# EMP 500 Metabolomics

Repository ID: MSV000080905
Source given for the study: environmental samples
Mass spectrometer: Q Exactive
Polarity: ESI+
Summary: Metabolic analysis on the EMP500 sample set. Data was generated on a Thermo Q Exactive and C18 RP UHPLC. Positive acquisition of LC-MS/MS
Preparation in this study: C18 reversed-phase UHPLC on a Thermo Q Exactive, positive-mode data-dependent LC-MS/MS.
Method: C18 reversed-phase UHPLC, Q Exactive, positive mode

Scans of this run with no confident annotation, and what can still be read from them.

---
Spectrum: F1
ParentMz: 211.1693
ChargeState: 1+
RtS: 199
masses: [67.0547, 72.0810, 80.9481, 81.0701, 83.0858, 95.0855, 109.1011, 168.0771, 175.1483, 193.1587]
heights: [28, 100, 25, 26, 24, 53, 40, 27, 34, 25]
label: ["C5H7+ (loss of C8H16O2)", null, null, "C6H9+ (loss of C7H14O2)", "C6H11+ (loss of C7H12O2)", "C7H11+ (loss of C6H12O2)", "C8H13+ (loss of C5H10O2)", null, "C13H19+ (loss of 2 H2O)", "C13H21O+ (loss of H2O)"]
Call: The ion is C13H23O2+.

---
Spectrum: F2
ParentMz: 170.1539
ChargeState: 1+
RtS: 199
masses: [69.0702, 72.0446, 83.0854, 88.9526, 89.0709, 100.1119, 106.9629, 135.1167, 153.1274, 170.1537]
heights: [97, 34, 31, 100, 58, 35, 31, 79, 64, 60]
label: ["C5H9+ (loss of C5H11NO)", "C3H6NO+ (loss of C7H14)", "C6H11+ (loss of C4H9NO)", null, null, "C6H14N+ (loss of C4H6O)", null, "C10H15+ (loss of H2O + NH3)", "C10H17O+ (loss of NH3)", "C10H20NO+ (precursor)"]
Call: C10H20NO+; most likely C10H19NO as [M+H]+. No structure assigned.

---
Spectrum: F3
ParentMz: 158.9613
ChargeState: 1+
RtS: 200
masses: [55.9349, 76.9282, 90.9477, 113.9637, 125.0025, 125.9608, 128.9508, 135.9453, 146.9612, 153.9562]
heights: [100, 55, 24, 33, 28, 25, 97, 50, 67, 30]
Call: Likely inorganic or metal-containing ion.

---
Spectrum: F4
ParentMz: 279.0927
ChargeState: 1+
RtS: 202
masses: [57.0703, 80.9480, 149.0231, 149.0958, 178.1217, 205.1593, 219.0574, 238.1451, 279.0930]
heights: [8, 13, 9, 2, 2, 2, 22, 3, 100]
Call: The ion is C18H16OP+.

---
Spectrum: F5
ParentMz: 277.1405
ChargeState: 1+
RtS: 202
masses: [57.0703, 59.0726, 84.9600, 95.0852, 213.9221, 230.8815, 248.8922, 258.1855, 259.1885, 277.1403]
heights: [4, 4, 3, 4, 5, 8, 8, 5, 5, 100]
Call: Best ion formula, uncertain: C14H22NaO4+. This scan alone may not settle the call.

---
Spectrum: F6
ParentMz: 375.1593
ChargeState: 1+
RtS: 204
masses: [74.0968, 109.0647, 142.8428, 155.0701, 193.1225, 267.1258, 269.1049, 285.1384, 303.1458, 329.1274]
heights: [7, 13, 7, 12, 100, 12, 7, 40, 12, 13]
label: [null, "C7H9O+", null, "C8H11O3+", "C12H17O2+ (loss of C7H11NaO2S)", null, null, null, null, null]
Call: Best ion formula, uncertain: C19H28NaO4S+. This ion alone may not settle the call.

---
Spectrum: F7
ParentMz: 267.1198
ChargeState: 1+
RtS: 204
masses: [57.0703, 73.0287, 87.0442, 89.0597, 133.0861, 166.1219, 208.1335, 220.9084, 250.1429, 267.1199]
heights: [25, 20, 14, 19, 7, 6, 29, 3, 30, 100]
label: ["C4H9+", "C3H5O2+ (loss of C9H15NaO3)", "C4H7O2+ (loss of C8H13NaO3)", "C4H9O2+ (loss of C8H11NaO3)", "C6H13O3+ (loss of C6H7NaO2)", null, null, null, null, "C12H20NaO5+ (precursor)"]
Call: C12H20NaO5+; most likely C12H20O5 as [M+Na]+. No structure assigned. This ion alone may not settle the call.

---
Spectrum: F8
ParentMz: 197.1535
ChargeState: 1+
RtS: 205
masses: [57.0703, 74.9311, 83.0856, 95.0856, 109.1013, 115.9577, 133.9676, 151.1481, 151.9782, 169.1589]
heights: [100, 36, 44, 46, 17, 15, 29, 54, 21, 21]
label: ["C4H9+ (loss of C8H12O2)", null, "C6H11+ (loss of C6H10O2)", "C7H11+ (loss of C5H10O2)", "C8H13+ (loss of C4H8O2)", null, null, "C11H19+ (loss of CH2O2)", null, "C11H21O+ (loss of CO)"]
Call: C12H21O2+; most likely C12H20O2 as [M+H]+. No structure assigned.

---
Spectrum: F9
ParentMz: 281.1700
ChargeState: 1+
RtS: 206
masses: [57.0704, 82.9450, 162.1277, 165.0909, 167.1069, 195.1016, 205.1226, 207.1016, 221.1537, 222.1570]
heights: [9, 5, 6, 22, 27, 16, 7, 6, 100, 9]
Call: Fragments with one fitting formula: 162.1277 C11H16N+, 57.0704 C4H9+.

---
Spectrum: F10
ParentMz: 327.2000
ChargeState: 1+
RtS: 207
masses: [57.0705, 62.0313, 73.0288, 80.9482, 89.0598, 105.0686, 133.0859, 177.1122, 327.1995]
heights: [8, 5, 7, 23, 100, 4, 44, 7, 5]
label: ["C4H9+", null, "C3H5O2+", null, "C4H9O2+ (*CCOCCO)", null, "C6H13O3+ (*CCOCCOCCO)", "C8H17O4+ (*CCOCCOCCOCCO)", "C14H31O8+ (precursor)"]
Call: [M+H]+ of C14H30O8, probably heptaethylene glycol, OCCOCCOCCOCCOCCOCCOCCO. Likely class: Organooxygen compounds.
Chance of each structure for C14H30O8 [M+H]+: heptaethylene glycol, OCCOCCOCCOCCOCCOCCOCCO, p=0.71; none of these, p=0.29

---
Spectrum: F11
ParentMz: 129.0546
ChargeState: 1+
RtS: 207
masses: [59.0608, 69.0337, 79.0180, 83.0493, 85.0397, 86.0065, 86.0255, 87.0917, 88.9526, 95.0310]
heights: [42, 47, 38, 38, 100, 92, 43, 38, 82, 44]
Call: Precursor loses CH2O2 to 83.0493, C2H4O2 to 69.0337. Fragments with one fitting formula: 85.0397 C3H5N2O+, 83.0493 C5H7O+, 69.0337 C4H5O+, 59.0608 C2H7N2+.

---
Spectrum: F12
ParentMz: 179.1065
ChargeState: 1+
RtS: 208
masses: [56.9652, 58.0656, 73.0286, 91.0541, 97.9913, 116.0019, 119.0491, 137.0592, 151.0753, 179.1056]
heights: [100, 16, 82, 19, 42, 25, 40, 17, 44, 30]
label: [null, null, "C3H5O2+ (loss of C8H10)", "C7H7+ (loss of C4H8O2)", null, null, "C8H7O+ (loss of C3H8O)", "C8H9O2+ (loss of C3H6)", "C9H11O2+ (loss of C2H4)", "C11H15O2+ (precursor)"]
Call: C11H15O2+; most likely C11H14O2 as [M+H]+. No structure assigned.

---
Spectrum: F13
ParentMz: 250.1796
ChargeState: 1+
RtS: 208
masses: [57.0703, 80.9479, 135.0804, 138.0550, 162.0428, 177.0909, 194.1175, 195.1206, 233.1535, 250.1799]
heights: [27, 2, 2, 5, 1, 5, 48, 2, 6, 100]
label: ["C4H9+ (loss of C11H15NO2)", null, null, "C7H8NO2+ (loss of C8H16)", null, "C11H13O2+ (loss of C4H11N)", "C11H16NO2+ (loss of C4H8)", null, "C15H21O2+ (loss of NH3)", "C15H24NO2+ (precursor)"]
Call: [M+H]+ of C15H23NO2; best candidate, uncertain: 3,5-ditert-butyl-4-hydroxybenzamide, CC(C)(C)c1cc(C(N)=O)cc(C(C)(C)C)c1O. Likely class: Benzene and substituted derivatives.
Chance of each structure for C15H23NO2 [M+H]+: 3,5-ditert-butyl-4-hydroxybenzamide, CC(C)(C)c1cc(C(N)=O)cc(C(C)(C)C)c1O, p=0.61; 2,3-ditert-butyl-4-hydroxybenzamide, CC(C)(C)c1c(O)ccc(C(N)=O)c1C(C)(C)C, p=0.04; none of these, p=0.35

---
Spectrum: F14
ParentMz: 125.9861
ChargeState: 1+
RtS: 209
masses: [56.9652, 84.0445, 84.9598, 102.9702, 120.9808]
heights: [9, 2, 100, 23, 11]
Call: Probably not a sample metabolite as such: calcium adduct ion, CaC3H4NO2+.

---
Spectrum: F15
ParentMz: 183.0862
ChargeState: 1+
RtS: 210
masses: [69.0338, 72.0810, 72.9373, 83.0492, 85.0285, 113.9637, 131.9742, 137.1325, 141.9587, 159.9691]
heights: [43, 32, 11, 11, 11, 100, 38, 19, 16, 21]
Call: The ion is C6H15O6+. This scan alone may not settle the call. Much of the strong signal is not assigned to this ion.
